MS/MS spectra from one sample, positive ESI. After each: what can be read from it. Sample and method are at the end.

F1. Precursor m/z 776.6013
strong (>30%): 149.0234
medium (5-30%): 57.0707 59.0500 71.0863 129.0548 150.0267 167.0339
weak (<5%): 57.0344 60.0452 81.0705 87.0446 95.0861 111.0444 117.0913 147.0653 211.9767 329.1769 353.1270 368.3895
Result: By mass alone: 129.0548 C6H9O3+, 71.0863 C5H11+, 59.0500 C3H7O+. Retention time: 39.2 min.

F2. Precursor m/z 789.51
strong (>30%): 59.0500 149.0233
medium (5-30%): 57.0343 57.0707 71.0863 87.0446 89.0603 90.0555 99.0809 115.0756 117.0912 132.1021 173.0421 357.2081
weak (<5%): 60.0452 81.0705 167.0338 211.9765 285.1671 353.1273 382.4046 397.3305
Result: By mass alone: 132.1021 C6H14NO2+, 117.0912 C6H13O2+, 115.0756 C6H11O2+, 99.0809 C6H11O+, 90.0555 C3H8NO2+, 89.0603 C4H9O2+, 87.0446 C4H7O2+, 71.0863 C5H11+, 59.0500 C3H7O+, 57.0707 C4H9+, 57.0343 C3H5O+. Retention time: 39.2 min.

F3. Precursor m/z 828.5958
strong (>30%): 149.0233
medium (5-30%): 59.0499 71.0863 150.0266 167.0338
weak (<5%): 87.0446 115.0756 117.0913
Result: By mass alone: 71.0863 C5H11+, 59.0499 C3H7O+. Retention time: 39.2 min.

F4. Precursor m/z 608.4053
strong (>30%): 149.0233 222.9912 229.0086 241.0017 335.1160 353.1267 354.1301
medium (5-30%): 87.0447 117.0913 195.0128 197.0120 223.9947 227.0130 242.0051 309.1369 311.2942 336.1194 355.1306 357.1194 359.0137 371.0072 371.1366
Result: By mass alone: 117.0913 C6H13O2+, 87.0447 C4H7O2+. Retention time: 39.2 min.

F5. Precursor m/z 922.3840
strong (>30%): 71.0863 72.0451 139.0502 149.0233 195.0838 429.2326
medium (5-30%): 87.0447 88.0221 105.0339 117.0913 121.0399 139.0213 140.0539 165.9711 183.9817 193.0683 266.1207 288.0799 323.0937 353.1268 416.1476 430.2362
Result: By mass alone: 139.0502 C6H7N2O2+, 117.0913 C6H13O2+, 87.0447 C4H7O2+, 72.0451 C3H6NO+, 71.0863 C5H11+. Retention time: 39.2 min.

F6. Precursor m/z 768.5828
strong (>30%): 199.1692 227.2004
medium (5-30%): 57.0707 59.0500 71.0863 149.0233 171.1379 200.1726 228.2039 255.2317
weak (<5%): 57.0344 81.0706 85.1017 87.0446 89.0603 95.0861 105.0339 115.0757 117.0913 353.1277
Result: By mass alone: 71.0863 C5H11+, 59.0500 C3H7O+, 57.0707 C4H9+. Retention time: 39.3 min.

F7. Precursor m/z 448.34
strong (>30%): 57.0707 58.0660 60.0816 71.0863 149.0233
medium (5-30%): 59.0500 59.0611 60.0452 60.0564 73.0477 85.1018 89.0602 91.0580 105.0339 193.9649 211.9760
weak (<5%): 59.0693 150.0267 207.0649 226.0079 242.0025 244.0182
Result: By mass alone: 89.0602 C4H9O2+, 85.1018 C6H13+, 71.0863 C5H11+, 60.0816 C3H10N+, 60.0452 C2H6NO+, 59.0611 C2H7N2+, 58.0660 C3H8N+, 57.0707 C4H9+. Retention time: 39.3 min.

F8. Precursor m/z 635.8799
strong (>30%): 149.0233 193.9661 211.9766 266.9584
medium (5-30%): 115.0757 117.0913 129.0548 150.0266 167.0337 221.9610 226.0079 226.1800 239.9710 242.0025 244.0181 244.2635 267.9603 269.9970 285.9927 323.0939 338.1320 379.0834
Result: By mass alone: 129.0548 C6H9O3+, 117.0913 C6H13O2+, 115.0757 C6H11O2+. Retention time: 39.3 min.

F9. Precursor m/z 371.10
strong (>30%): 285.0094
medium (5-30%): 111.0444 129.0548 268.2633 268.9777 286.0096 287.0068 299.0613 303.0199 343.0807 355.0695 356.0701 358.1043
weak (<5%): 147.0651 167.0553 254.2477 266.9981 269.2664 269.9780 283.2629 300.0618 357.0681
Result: Likely siloxane background ion. Retention time: 39.3 min.

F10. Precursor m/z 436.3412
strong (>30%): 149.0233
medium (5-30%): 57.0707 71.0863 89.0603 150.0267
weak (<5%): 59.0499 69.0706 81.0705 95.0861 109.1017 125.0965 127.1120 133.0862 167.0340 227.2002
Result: By mass alone: 89.0603 C4H9O2+, 71.0863 C5H11+, 57.0707 C4H9+. Retention time: 39.3 min.

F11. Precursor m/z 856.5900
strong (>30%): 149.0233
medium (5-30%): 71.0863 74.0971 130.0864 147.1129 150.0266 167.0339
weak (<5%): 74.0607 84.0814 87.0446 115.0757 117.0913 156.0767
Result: By mass alone: 147.1129 C6H15N2O2+, 130.0864 C6H12NO2+, 74.0971 C4H12N+, 71.0863 C5H11+. Retention time: 39.4 min.

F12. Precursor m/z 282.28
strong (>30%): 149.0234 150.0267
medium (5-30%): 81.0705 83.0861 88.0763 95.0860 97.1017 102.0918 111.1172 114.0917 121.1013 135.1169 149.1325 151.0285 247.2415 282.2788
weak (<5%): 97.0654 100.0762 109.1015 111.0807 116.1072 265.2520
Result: By mass alone: 114.0917 C6H12NO+, 111.1172 C8H15+, 102.0918 C5H12NO+, 97.1017 C7H13+, 95.0860 C7H11+, 88.0763 C4H10NO+, 83.0861 C6H11+, 81.0705 C6H9+. Retention time: 39.4 min.

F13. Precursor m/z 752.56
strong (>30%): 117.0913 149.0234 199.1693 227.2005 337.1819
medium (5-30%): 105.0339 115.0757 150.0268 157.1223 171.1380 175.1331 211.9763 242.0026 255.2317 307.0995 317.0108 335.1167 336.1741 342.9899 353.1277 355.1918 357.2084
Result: By mass alone: 117.0913 C6H13O2+, 115.0757 C6H11O2+. Retention time: 39.4 min.

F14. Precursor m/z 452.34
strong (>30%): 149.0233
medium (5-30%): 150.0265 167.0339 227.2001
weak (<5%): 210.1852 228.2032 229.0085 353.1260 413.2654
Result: Not annotated. Retention time: 39.4 min.

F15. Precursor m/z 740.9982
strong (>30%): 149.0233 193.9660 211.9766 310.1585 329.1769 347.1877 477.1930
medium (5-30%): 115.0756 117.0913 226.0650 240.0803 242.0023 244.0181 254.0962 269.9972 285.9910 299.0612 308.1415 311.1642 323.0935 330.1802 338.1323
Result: By mass alone: 117.0913 C6H13O2+, 115.0756 C6H11O2+. Retention time: 39.4 min.

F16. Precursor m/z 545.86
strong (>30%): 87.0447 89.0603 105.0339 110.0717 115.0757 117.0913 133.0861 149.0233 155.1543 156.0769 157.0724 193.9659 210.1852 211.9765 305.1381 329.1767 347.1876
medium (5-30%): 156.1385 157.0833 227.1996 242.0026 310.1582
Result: By mass alone: 156.0769 C6H10N3O2+, 133.0861 C6H13O3+, 117.0913 C6H13O2+, 115.0757 C6H11O2+, 110.0717 C5H8N3+, 89.0603 C4H9O2+, 87.0447 C4H7O2+. Retention time: 39.4 min.

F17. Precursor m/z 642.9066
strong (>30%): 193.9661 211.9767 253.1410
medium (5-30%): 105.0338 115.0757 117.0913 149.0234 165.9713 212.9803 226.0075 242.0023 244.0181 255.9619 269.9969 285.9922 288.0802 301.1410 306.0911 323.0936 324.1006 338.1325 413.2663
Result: By mass alone: 117.0913 C6H13O2+, 115.0757 C6H11O2+. Retention time: 39.5 min.

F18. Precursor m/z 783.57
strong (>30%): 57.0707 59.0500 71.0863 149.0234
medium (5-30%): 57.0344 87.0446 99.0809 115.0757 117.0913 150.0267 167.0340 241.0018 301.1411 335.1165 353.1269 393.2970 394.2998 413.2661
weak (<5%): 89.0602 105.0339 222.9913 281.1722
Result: By mass alone: 117.0913 C6H13O2+, 115.0757 C6H11O2+, 99.0809 C6H11O+, 87.0446 C4H7O2+, 71.0863 C5H11+, 59.0500 C3H7O+. Retention time: 39.5 min.

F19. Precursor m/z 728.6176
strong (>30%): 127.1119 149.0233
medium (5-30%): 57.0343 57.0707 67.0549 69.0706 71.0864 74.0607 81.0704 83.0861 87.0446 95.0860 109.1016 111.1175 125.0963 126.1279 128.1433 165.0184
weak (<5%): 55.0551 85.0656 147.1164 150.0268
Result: By mass alone: 128.1433 C8H18N+, 127.1119 C8H15O+, 126.1279 C8H16N+, 125.0963 C8H13O+, 111.1175 C8H15+, 109.1016 C8H13+, 95.0860 C7H11+, 87.0446 C4H7O2+, 83.0861 C6H11+, 81.0704 C6H9+, 74.0607 C3H8NO+, 71.0864 C5H11+, 69.0706 C5H9+, 67.0549 C5H7+, 57.0707 C4H9+, 57.0343 C3H5O+. Retention time: 39.5 min.

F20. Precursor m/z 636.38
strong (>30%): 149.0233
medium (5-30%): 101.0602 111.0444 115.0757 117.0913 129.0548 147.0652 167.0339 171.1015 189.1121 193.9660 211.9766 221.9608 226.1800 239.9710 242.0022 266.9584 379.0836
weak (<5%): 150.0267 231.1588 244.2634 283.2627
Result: By mass alone: 129.0548 C6H9O3+, 117.0913 C6H13O2+, 115.0757 C6H11O2+, 111.0444 C6H7O2+, 101.0602 C5H9O2+. Retention time: 39.5 min.

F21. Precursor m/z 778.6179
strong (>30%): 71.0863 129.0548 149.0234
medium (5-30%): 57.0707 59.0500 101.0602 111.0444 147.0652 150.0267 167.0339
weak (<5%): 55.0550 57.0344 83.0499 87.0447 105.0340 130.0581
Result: By mass alone: 129.0548 C6H9O3+, 111.0444 C6H7O2+, 101.0602 C5H9O2+, 71.0863 C5H11+, 59.0500 C3H7O+. Retention time: 39.5 min.

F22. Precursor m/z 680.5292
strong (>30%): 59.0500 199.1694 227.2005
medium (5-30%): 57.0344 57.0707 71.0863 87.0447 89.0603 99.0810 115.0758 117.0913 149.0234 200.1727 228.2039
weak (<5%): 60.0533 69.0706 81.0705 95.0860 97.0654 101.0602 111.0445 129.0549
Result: By mass alone: 117.0913 C6H13O2+, 115.0758 C6H11O2+, 99.0810 C6H11O+, 89.0603 C4H9O2+, 87.0447 C4H7O2+, 71.0863 C5H11+, 59.0500 C3H7O+. Retention time: 39.6 min.

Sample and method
Sample origin: Theonella swinhoei
Mass spectrometer: Q Exactive
Preparation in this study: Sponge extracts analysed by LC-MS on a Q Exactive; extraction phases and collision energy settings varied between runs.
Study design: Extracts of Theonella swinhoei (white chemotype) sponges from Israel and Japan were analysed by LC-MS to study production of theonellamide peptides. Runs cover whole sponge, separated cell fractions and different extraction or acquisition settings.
Title: Theonella swinhoei (white chemotype)
Repository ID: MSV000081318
